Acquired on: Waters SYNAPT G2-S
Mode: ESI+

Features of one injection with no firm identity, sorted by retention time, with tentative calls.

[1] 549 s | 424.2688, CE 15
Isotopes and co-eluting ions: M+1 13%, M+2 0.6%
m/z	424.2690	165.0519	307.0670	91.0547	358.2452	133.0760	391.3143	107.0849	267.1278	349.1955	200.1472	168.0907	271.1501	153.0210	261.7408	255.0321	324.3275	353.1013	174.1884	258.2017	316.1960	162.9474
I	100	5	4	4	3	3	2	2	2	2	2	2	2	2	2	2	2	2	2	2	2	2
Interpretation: No annotation.

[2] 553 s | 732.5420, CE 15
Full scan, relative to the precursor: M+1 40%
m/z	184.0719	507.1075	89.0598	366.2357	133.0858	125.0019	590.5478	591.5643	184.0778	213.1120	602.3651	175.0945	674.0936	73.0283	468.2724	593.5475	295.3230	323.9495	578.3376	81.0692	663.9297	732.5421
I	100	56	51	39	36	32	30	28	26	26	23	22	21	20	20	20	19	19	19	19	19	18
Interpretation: Not annotated.

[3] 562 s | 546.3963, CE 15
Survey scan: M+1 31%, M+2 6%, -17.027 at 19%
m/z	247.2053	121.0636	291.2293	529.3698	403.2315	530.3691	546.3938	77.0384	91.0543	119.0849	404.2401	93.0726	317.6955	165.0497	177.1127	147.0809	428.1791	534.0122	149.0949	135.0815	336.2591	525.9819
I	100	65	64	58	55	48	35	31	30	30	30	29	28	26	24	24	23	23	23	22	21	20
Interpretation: Peaks explained: 403.2315 C20H35O8+, 247.2053 C17H27O+. Ion formula probably C29H56NO8+.
